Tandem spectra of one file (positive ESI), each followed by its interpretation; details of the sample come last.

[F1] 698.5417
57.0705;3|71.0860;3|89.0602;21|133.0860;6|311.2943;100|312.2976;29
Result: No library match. Formula: undetermined. Fragments with one fitting formula: 133.0860 C6H13O3+, 89.0602 C4H9O2+. Possible markers: 89.0602 (polyethylene glycol unit). Observed at 498 s.

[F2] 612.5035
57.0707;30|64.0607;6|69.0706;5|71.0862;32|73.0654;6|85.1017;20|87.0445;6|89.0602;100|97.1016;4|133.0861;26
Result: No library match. Formula: undetermined. Fragments with one fitting formula: 133.0861 C6H13O3+, 89.0602 C4H9O2+, 87.0445 C4H7O2+, 85.1017 C6H13+, 73.0654 C4H9O+, 71.0862 C5H11+. Possible markers: 133.0861 (polyethylene glycol unit), 89.0602 (polyethylene glycol unit). Observed at 492 s.

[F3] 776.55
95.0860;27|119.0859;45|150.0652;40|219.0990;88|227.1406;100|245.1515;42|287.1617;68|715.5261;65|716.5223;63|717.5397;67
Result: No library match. Formula: undetermined. Fragments with one fitting formula: 119.0859 C9H11+, 95.0860 C7H11+. Observed at 504 s.

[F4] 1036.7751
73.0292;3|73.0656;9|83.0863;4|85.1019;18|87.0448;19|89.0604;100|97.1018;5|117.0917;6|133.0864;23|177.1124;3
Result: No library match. Formula: undetermined. Fragments with one fitting formula: 133.0864 C6H13O3+, 117.0917 C6H13O2+, 97.1018 C7H13+, 89.0604 C4H9O2+, 87.0448 C4H7O2+. Possible markers: 133.0864 (polyethylene glycol unit), 89.0604 (polyethylene glycol unit). Observed at 513 s.

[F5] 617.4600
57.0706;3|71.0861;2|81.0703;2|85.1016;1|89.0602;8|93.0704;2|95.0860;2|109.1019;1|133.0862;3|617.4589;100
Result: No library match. Formula: undetermined. Fragments with one fitting formula: 133.0862 C6H13O3+, 109.1019 C8H13+, 95.0860 C7H11+, 93.0704 C7H9+, 89.0602 C4H9O2+, 85.1016 C6H13+, 81.0703 C6H9+, 71.0861 C5H11+. Possible markers: 133.0862 (polyethylene glycol unit), 89.0602 (polyethylene glycol unit). Observed at 509 s.

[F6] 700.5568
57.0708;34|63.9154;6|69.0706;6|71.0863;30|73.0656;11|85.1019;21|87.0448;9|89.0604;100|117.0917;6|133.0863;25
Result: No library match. Formula: undetermined. Fragments with one fitting formula: 133.0863 C6H13O3+, 117.0917 C6H13O2+, 89.0604 C4H9O2+. Possible markers: 133.0863 (polyethylene glycol unit), 89.0604 (polyethylene glycol unit). Observed at 491 s.

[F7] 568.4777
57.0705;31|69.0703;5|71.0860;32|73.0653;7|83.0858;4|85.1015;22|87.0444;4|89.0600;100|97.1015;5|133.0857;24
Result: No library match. Formula: undetermined. Fragments with one fitting formula: 133.0857 C6H13O3+, 97.1015 C7H13+, 89.0600 C4H9O2+, 85.1015 C6H13+, 73.0653 C4H9O+, 71.0860 C5H11+, 57.0705 C4H9+. Possible markers: 133.0857 (polyethylene glycol unit), 89.0600 (polyethylene glycol unit). Observed at 489 s.

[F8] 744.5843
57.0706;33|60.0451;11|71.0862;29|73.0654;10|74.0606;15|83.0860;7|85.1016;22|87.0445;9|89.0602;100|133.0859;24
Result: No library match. Formula: undetermined. Fragments with one fitting formula: 133.0859 C6H13O3+, 89.0602 C4H9O2+, 87.0445 C4H7O2+, 85.1016 C6H13+, 83.0860 C6H11+, 74.0606 C3H8NO+, 73.0654 C4H9O+, 71.0862 C5H11+. Possible markers: 133.0859 (polyethylene glycol unit), 89.0602 (polyethylene glycol unit). Observed at 490 s.

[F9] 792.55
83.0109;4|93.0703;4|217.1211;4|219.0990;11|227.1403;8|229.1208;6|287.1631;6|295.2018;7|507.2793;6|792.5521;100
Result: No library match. Formula: undetermined. Fragments with one fitting formula: 93.0703 C7H9+. Observed at 495 s.

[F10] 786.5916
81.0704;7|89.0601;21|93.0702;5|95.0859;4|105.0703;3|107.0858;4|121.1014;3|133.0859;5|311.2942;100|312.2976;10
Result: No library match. Formula: undetermined. Fragments with one fitting formula: 133.0859 C6H13O3+, 89.0601 C4H9O2+, 81.0704 C6H9+. Possible markers: 89.0601 (polyethylene glycol unit). Observed at 496 s.

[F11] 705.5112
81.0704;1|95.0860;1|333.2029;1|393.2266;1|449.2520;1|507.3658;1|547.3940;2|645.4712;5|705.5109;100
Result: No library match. Formula: undetermined. Fragments with one fitting formula: 95.0860 C7H11+, 81.0704 C6H9+. Observed at 504 s.

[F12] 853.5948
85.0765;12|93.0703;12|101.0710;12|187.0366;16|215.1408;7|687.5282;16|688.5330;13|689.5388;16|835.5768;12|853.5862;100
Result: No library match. Formula: undetermined. Fragments with one fitting formula: 101.0710 C4H9N2O+, 93.0703 C7H9+, 85.0765 C4H9N2+. Observed at 508 s.

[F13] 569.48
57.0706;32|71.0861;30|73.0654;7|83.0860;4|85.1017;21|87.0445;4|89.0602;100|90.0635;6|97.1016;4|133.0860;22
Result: [M+NH4]+ of C30H62O8; a weak lead is CCCCCCCCCCCCOCCOCCOCCOCCOCCOCCOCCOCCCC or something close to it. Class: Organooxygen compounds. The selected precursor is its M+1 isotope peak. (p = 0.51). Observed at 490 s.

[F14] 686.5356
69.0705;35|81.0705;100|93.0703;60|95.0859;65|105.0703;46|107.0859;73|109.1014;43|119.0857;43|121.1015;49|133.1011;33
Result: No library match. Formula: undetermined. Fragments with one fitting formula: 133.1011 C10H13+, 121.1015 C9H13+, 119.0857 C9H11+, 109.1014 C8H13+, 107.0859 C8H11+, 105.0703 C8H9+, 95.0859 C7H11+, 93.0703 C7H9+, 81.0705 C6H9+, 69.0705 C5H9+. Observed at 509 s.

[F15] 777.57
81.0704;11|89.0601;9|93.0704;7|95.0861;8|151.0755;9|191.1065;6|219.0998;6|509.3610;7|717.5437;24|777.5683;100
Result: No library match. Formula: undetermined. Fragments with one fitting formula: 95.0861 C7H11+, 93.0704 C7H9+, 89.0601 C4H9O2+, 81.0704 C6H9+. Possible markers: 89.0601 (polyethylene glycol unit). Observed at 507 s.

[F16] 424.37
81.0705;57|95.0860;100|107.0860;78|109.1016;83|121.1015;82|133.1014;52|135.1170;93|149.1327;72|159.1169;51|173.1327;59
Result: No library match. Formula: undetermined. Fragments with one fitting formula: 173.1327 C13H17+, 159.1169 C12H15+, 149.1327 C11H17+, 135.1170 C10H15+, 133.1014 C10H13+, 121.1015 C9H13+, 109.1016 C8H13+, 107.0860 C8H11+, 95.0860 C7H11+, 81.0705 C6H9+. Observed at 506 s.

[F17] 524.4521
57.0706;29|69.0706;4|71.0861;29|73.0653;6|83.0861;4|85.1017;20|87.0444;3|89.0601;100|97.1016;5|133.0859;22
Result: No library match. Formula: undetermined. Fragments with one fitting formula: 133.0859 C6H13O3+, 97.1016 C7H13+, 89.0601 C4H9O2+, 85.1017 C6H13+, 73.0653 C4H9O+, 71.0861 C5H11+. Possible markers: 133.0859 (polyethylene glycol unit), 89.0601 (polyethylene glycol unit). Observed at 490 s.

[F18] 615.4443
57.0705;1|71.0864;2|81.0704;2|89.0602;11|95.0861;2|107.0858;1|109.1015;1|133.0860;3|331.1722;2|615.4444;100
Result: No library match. Formula: undetermined. Fragments with one fitting formula: 133.0860 C6H13O3+, 109.1015 C8H13+, 107.0858 C8H11+, 95.0861 C7H11+, 89.0602 C4H9O2+, 81.0704 C6H9+, 57.0705 C4H9+. Possible markers: 133.0860 (polyethylene glycol unit), 89.0602 (polyethylene glycol unit). Observed at 509 s.

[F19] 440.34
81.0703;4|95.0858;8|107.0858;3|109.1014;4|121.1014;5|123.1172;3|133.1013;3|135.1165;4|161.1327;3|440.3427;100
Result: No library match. Formula: undetermined. Fragments with one fitting formula: 161.1327 C12H17+, 133.1013 C10H13+, 123.1172 C9H15+, 121.1014 C9H13+, 109.1014 C8H13+, 107.0858 C8H11+, 95.0858 C7H11+, 81.0703 C6H9+. Observed at 501 s.

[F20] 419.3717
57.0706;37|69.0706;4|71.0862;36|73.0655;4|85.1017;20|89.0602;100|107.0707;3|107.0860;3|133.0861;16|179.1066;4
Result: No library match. Formula: undetermined. Fragments with one fitting formula: 133.0861 C6H13O3+, 89.0602 C4H9O2+, 85.1017 C6H13+, 71.0862 C5H11+. Possible markers: 133.0861 (polyethylene glycol unit), 89.0602 (polyethylene glycol unit). Observed at 492 s.

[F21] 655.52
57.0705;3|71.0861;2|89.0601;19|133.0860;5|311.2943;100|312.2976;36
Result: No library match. Formula: undetermined. Fragments with one fitting formula: 133.0860 C6H13O3+, 89.0601 C4H9O2+. Possible markers: 89.0601 (polyethylene glycol unit). Observed at 498 s.

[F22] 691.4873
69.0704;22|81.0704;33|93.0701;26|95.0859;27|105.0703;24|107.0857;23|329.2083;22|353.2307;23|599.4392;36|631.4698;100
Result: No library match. Formula: undetermined. Fragments with one fitting formula: 107.0857 C8H11+, 105.0703 C8H9+, 95.0859 C7H11+, 93.0701 C7H9+, 81.0704 C6H9+, 69.0704 C5H9+. Observed at 505 s.

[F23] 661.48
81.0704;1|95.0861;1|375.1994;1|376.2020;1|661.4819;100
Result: Tentative composition C34H68NaO10+. The selected precursor is its M+2 isotope peak. (p = 0.53). Observed at 499 s.

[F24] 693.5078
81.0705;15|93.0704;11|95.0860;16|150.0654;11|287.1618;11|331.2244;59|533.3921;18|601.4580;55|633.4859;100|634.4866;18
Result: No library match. Formula: undetermined. Fragments with one fitting formula: 95.0860 C7H11+, 93.0704 C7H9+, 81.0705 C6H9+. Observed at 493 s.

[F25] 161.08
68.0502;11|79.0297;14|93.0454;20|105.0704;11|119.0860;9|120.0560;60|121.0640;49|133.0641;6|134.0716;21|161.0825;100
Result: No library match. Formula: undetermined. Fragments with one fitting formula: 93.0454 C5H5N2+, 79.0297 C4H3N2+, 68.0502 C4H6N+. Observed at 511 s.

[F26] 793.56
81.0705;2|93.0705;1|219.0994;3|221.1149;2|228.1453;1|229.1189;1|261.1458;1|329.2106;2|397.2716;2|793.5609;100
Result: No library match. Formula: undetermined. Fragments with one fitting formula: 93.0705 C7H9+, 81.0705 C6H9+. Observed at 499 s.

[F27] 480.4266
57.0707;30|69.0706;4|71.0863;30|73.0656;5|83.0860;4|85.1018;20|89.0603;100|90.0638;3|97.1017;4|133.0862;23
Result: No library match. Formula: undetermined. Fragments with one fitting formula: 133.0862 C6H13O3+, 89.0603 C4H9O2+, 85.1018 C6H13+. Possible markers: 133.0862 (polyethylene glycol unit), 89.0603 (polyethylene glycol unit). Observed at 491 s.

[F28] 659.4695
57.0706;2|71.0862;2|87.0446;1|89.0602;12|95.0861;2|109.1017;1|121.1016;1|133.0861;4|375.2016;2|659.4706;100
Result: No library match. Formula: undetermined. Fragments with one fitting formula: 133.0861 C6H13O3+, 121.1016 C9H13+, 109.1017 C8H13+, 95.0861 C7H11+, 89.0602 C4H9O2+, 87.0446 C4H7O2+, 71.0862 C5H11+. Possible markers: 133.0861 (polyethylene glycol unit), 89.0602 (polyethylene glycol unit). Observed at 508 s.

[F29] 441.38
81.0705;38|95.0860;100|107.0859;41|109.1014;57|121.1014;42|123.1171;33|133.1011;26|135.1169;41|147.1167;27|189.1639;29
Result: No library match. Formula: undetermined. Fragments with one fitting formula: 147.1167 C11H15+, 135.1169 C10H15+, 133.1011 C10H13+, 123.1171 C9H15+, 121.1014 C9H13+, 109.1014 C8H13+, 107.0859 C8H11+, 95.0860 C7H11+, 81.0705 C6H9+. Observed at 497 s.

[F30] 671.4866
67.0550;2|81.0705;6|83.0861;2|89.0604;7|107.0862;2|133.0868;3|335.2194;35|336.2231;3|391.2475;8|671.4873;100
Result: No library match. Formula: undetermined. Fragments with one fitting formula: 107.0862 C8H11+, 89.0604 C4H9O2+, 83.0861 C6H11+, 81.0705 C6H9+. Possible markers: 89.0604 (polyethylene glycol unit). Observed at 501 s.

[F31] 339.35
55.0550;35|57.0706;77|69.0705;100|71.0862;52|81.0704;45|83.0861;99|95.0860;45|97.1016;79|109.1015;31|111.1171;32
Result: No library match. Formula: undetermined. Fragments with one fitting formula: 111.1171 C8H15+, 109.1015 C8H13+, 97.1016 C7H13+, 95.0860 C7H11+, 83.0861 C6H11+, 81.0704 C6H9+, 71.0862 C5H11+, 69.0705 C5H9+. Observed at 503 s.

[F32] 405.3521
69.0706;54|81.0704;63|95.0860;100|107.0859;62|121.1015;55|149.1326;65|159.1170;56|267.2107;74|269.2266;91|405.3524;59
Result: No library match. Formula: undetermined. Fragments with one fitting formula: 159.1170 C12H15+, 149.1326 C11H17+, 121.1015 C9H13+, 107.0859 C8H11+, 95.0860 C7H11+, 81.0704 C6H9+, 69.0706 C5H9+. Observed at 506 s.

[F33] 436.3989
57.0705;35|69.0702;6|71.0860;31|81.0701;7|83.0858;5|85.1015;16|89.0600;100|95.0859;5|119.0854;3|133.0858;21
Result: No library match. Formula: undetermined. Fragments with one fitting formula: 133.0858 C6H13O3+, 95.0859 C7H11+, 89.0600 C4H9O2+, 85.1015 C6H13+, 83.0858 C6H11+, 81.0701 C6H9+, 71.0860 C5H11+, 69.0702 C5H9+, 57.0705 C4H9+. Possible markers: 133.0858 (polyethylene glycol unit), 89.0600 (polyethylene glycol unit). Observed at 492 s.

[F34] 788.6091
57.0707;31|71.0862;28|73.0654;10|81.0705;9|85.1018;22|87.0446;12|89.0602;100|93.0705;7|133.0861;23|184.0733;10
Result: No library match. Formula: undetermined. Fragments with one fitting formula: 133.0861 C6H13O3+, 93.0705 C7H9+, 89.0602 C4H9O2+, 87.0446 C4H7O2+, 85.1018 C6H13+, 81.0705 C6H9+, 73.0654 C4H9O+, 71.0862 C5H11+. Possible markers: 133.0861 (polyethylene glycol unit), 89.0602 (polyethylene glycol unit). Observed at 493 s.

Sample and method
Source: Euphorbiaceae
Acquired on: Q-Exactive Plus
Preparation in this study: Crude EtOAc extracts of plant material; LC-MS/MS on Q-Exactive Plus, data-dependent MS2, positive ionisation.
Extract: ethyl acetate
Setting: New Caledonia
Material: plant crude extract
Method: Q-Exactive Plus, ddMS2, positive mode
Project: New Caledonian Euphorbiaceae part2
Repository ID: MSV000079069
